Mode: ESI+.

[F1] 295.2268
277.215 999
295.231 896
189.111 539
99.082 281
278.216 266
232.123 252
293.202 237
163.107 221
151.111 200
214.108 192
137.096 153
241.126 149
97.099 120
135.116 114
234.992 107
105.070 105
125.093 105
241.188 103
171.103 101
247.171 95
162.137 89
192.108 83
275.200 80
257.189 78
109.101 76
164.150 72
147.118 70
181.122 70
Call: Low-mass fragments fit 151.111 C10H15O+, 137.096 C9H13O+, 109.101 C8H13+. Eluted at 256 s.

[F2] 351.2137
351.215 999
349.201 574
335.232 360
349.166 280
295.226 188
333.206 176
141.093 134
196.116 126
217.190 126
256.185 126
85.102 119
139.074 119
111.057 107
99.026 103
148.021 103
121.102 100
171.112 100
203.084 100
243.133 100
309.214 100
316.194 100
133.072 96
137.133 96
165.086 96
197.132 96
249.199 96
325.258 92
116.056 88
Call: Ion formula probably C18H32NaO5+. This spectrum alone may not be enough to confirm it. Eluted at 255 s.

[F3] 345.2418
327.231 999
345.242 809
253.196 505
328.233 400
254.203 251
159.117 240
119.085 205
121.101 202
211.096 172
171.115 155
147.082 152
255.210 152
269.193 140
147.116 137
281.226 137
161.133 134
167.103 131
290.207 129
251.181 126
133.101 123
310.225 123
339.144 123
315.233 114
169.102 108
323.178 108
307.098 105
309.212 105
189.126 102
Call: Composition C22H33O3+; not identified further. Eluted at 265 s.

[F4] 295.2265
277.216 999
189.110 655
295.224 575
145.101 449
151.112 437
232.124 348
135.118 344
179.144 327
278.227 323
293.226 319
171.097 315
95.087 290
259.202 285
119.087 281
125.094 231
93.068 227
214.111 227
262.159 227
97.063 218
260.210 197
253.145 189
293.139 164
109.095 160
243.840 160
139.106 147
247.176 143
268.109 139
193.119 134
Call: Neutral losses: H2O to 277.216. Eluted at 255 s.

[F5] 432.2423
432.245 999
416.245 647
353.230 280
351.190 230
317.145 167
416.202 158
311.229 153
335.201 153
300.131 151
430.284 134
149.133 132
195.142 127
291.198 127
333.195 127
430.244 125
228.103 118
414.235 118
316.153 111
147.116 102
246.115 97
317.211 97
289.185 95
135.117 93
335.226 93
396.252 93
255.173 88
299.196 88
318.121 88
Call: Low-mass fragments fit 147.116 C11H15+, 135.117 C10H15+. Eluted at 254 s.

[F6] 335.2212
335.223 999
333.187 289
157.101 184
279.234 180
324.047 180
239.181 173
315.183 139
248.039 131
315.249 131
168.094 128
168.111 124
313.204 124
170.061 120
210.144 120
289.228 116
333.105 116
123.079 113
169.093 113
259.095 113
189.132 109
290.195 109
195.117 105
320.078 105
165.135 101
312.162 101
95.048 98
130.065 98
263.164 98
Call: Ion formula probably C20H31O4+. Some main peaks are unassigned, so the spectrum may be mixed. Eluted at 261 s.

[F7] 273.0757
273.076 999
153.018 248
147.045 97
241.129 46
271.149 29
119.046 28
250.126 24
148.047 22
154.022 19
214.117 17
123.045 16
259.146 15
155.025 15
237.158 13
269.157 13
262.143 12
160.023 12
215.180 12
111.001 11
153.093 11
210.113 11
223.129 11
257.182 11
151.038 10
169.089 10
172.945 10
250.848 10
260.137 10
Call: [M+H]+ of C15H12O5; a weak lead is naringenin, O=C1CC(c2ccc(O)cc2)Oc2cc(O)cc(O)c21 or something close to it. Confidence 0.56. Eluted at 255 s.
Chance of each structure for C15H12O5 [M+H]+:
naringenin, O=C1CC(c2ccc(O)cc2)Oc2cc(O)cc(O)c21 (0.26)
Naringenin chalcone, O=C(C=Cc1ccc(O)cc1)c1c(O)cc(O)cc1O (0.18)
O=C1C(=C2C=CC(O)C=C2)COc2cc(O)cc(O)c21 (0.04)
none of these (0.52)
Peak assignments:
147.045 C9H7O2+
151.038 C8H7O3+
153.018 C7H5O4+
273.076 precursor

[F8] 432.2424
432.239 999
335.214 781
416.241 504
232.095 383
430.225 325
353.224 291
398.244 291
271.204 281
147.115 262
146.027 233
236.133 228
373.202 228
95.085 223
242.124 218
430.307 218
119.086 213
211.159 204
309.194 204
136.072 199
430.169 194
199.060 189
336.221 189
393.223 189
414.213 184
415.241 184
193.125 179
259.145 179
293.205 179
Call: Low-mass fragments fit 95.085 C7H11+. Eluted at 260 s.

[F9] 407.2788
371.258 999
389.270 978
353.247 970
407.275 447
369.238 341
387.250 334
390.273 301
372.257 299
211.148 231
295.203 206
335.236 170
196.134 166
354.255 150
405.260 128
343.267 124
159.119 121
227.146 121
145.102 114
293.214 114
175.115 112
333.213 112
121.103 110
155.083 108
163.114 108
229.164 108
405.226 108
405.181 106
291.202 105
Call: Composition C24H39O5+; not identified further. This scan alone may not settle the call. Eluted at 256 s.

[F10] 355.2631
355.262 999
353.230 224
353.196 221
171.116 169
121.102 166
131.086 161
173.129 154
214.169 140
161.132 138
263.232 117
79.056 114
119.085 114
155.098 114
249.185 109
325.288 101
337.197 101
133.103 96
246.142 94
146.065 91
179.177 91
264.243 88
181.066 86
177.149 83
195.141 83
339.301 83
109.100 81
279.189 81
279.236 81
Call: Ion formula probably C24H35O2+. Eluted at 263 s.

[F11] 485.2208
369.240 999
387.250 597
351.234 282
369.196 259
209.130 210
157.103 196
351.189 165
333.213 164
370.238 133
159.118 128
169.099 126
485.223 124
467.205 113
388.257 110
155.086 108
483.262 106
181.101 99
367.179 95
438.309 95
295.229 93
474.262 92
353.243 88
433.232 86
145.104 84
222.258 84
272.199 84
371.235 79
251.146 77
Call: Ion formula probably C24H37O8S+. Eluted at 256 s.

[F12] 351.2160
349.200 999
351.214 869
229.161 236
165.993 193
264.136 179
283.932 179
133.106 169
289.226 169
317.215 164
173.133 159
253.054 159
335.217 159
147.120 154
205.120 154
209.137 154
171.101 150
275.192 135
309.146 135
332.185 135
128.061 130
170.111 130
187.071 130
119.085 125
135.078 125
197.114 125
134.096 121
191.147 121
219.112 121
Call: Low-mass fragments fit 171.101 C9H15O3+, 119.085 C9H11+. Eluted at 254 s.

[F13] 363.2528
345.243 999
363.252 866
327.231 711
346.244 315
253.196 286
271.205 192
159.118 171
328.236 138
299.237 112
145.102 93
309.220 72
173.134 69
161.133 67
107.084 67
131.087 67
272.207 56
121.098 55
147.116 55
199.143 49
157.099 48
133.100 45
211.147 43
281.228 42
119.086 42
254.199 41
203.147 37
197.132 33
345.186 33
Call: Composition C22H35O4+; not identified further. This scan alone may not settle the call. Confidence 0.97. Eluted at 266 s.
Peak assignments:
119.086 C9H11+
145.102 C11H13+
147.116 C11H15+
161.133 C12H17+
271.205 C19H27O+
299.237 C21H31O+
309.220 C22H29O+
327.231 C22H31O2+
345.243 C22H33O3+
363.252 precursor

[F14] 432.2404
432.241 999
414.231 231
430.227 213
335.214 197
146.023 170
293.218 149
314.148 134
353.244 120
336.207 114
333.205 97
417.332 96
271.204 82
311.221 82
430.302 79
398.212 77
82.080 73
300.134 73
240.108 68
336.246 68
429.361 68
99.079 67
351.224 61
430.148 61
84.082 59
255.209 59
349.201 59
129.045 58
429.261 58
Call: Neutral losses: H2O to 414.231. Eluted at 263 s.

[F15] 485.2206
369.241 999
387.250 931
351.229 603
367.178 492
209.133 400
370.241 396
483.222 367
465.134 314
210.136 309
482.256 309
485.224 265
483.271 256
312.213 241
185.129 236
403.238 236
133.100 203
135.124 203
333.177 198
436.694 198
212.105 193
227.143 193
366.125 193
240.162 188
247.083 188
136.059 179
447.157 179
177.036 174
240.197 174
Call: Ion formula probably C24H37O8S+. This scan alone may not settle the call. Some main peaks are unassigned, so the spectrum may be mixed. Eluted at 259 s.

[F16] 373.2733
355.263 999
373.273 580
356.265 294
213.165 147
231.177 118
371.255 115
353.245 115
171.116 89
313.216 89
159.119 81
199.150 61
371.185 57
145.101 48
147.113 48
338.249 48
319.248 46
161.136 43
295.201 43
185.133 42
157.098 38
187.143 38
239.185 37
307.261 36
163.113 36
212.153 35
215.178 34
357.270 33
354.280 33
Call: Likely formula C24H36O3 ([M+H]+, ion C24H37O3+). Confidence 0.80. Eluted at 263 s.
Peak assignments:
145.101 C11H13+
185.133 C14H17+
313.216 C21H29O2+
355.263 C24H35O2+
373.273 precursor

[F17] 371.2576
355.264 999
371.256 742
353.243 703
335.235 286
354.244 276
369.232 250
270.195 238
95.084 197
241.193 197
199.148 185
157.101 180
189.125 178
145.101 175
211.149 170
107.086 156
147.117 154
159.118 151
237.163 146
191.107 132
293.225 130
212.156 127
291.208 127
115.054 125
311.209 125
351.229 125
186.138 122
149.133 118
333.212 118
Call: Composition C24H35O3+; not identified further. Eluted at 265 s.

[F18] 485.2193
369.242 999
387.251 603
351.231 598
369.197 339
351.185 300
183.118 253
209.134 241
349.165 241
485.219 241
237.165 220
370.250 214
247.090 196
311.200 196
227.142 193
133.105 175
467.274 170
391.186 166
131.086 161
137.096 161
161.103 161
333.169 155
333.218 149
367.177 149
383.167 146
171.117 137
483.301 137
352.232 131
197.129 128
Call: Ion formula probably C24H37O8S+. Eluted at 258 s.

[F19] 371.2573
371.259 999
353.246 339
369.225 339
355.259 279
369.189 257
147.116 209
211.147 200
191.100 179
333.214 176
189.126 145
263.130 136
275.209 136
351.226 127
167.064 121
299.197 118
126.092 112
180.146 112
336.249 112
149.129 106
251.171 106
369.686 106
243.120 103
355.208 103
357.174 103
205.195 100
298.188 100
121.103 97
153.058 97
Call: Composition C24H35O3+; not identified further. This scan alone may not settle the call. Some main peaks are unassigned, so the spectrum may be mixed. Eluted at 259 s.

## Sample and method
Organism or sample type: Mus musculus
Instrument: maXis
Study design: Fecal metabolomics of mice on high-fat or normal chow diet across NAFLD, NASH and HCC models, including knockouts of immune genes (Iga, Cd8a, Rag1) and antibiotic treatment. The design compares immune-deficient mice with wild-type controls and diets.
This injection: material: feces; extract: ethanol-water (9:1); method: reverse phase C18, ESI positive, maXis Impact HD; treatment: high-fat diet; health: HCC; antibiotics: none; time: 11 months; strain: C57Bl/6
Study: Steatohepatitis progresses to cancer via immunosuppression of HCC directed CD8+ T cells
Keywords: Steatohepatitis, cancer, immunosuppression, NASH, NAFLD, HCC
